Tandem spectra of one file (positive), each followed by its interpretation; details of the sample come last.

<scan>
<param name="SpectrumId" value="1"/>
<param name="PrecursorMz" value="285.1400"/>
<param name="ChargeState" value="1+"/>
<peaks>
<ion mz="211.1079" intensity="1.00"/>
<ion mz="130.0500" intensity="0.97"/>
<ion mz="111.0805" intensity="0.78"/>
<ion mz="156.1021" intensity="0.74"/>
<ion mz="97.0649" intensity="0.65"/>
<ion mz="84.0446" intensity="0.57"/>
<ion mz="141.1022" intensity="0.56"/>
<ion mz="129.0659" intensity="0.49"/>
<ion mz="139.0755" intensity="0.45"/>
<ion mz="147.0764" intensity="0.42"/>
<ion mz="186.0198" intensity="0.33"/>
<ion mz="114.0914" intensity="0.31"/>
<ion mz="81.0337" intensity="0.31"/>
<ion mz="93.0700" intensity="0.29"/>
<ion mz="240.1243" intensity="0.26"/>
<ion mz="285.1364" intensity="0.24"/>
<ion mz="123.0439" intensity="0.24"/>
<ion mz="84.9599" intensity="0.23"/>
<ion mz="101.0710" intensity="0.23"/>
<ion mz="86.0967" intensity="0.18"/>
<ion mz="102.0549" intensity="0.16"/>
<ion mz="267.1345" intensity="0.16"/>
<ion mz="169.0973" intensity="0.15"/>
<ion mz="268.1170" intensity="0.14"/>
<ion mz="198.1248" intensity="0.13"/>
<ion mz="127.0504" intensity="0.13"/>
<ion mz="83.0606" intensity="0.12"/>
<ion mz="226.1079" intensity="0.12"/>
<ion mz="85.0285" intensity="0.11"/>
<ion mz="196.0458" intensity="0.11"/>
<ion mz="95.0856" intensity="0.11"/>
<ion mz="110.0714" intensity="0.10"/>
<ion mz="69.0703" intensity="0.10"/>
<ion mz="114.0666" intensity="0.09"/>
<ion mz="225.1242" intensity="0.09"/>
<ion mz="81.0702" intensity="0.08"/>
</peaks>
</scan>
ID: Small ions: 156.1021 C8H14NO2+, 147.0764 C5H11N2O3+, 127.0504 C5H7N2O2+, 114.0914 C6H12NO+, 110.0714 C5H8N3+, 101.0710 C4H9N2O+, 95.0856 C7H11+, 93.0700 C7H9+, 86.0967 C5H12N+, 85.0285 C4H5O2+, 84.0446 C4H6NO+, 83.0606 C4H7N2+, 81.0702 C6H9+, 81.0337 C5H5O+, 69.0703 C5H9+. Commonly read as 86.0967 (leucine or isoleucine immonium), 84.0446 (glutamate or glutamine fragment), though other structures fit. No confident formula. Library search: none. It comes off at 61 s.

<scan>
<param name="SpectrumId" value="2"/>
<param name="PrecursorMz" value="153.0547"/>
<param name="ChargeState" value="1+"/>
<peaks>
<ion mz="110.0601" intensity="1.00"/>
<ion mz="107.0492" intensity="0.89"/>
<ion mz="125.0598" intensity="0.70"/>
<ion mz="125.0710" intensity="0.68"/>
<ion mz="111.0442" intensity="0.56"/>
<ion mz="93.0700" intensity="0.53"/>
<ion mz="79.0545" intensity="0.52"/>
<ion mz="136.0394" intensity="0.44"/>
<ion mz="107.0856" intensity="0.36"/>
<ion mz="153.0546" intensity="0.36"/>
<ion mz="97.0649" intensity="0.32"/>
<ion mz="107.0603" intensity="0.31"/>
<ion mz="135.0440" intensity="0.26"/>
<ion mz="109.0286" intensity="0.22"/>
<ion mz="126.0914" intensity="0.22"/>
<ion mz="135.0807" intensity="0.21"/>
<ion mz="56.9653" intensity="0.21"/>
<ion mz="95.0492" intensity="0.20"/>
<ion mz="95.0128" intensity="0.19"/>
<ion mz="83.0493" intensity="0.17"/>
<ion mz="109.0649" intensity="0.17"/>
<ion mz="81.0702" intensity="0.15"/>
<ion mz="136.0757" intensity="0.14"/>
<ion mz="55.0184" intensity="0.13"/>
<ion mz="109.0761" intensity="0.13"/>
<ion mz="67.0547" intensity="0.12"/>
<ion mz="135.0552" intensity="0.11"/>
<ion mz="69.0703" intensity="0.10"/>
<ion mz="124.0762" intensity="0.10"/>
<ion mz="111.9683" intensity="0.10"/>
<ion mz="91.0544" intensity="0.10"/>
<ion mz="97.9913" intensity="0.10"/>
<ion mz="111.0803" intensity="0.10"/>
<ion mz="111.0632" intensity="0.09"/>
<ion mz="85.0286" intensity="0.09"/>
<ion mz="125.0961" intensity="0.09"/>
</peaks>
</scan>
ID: Ion formula C8H9O3+; adduct and structure open. It comes off at 61 s.
Assigned peaks: m/z 55.0184 C3H3O+ loss of C5H6O2; m/z 67.0547 C5H7+ loss of C3H2O3; m/z 69.0703 C5H9+ loss of C3O3; m/z 79.0545 C6H7+ loss of C2H2O3; m/z 81.0702 C6H9+ loss of C2O3; m/z 83.0493 C5H7O+ loss of C3H2O2; m/z 85.0286 C4H5O2+ loss of C4H4O; m/z 91.0544 C7H7+ loss of CH2O3; m/z 95.0128 C5H3O2+ loss of C3H6O; m/z 95.0492 C6H7O+ loss of C2H2O2; m/z 97.0649 C6H9O+ loss of C2O2; m/z 107.0492 C7H7O+ loss of CH2O2; m/z 109.0286 C6H5O2+ loss of C2H4O; m/z 109.0649 C7H9O+ loss of CO2; m/z 111.0442 C6H7O2+ loss of C2H2O; m/z 125.0598 C7H9O2+ loss of CO; m/z 135.0440 C8H7O2+ loss of H2O; m/z 153.0546 C8H9O3+ (precursor)

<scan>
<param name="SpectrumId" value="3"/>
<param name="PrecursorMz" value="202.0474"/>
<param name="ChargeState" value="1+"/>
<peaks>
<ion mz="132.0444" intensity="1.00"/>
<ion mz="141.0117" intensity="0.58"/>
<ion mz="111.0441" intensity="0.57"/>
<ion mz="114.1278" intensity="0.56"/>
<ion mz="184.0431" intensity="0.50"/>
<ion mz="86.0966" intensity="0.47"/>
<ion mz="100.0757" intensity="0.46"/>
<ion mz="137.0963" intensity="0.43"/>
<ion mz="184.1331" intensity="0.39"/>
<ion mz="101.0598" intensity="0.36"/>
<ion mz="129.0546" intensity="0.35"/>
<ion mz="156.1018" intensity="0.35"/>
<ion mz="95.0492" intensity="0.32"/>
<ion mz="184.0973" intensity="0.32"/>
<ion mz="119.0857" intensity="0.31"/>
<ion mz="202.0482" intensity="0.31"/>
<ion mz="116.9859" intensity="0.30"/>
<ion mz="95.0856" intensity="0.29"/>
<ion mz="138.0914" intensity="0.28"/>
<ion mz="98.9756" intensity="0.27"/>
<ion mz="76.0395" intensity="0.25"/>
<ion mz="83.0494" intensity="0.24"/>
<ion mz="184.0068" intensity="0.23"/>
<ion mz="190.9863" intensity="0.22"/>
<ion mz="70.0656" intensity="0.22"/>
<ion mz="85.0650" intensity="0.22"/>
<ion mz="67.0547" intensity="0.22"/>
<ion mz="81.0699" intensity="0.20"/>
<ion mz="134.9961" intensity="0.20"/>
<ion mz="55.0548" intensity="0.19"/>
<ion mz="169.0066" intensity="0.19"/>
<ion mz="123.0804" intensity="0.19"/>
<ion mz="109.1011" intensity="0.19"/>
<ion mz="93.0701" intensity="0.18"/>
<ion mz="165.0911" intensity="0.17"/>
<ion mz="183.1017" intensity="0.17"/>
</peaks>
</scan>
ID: Ion formula probably C9H9NNaO3+. Another ion of the same compound would help confirm this. It comes off at 62 s.

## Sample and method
Species: Homo sapiens
Instrument: Q Exactive
Method: C18 positive ESI, Q Exactive
Material: urine
Clinical group: healthy
Extract: methanol
Project: Amerindians UrbanizationGradient
Tags: feces, urine, skin, urban
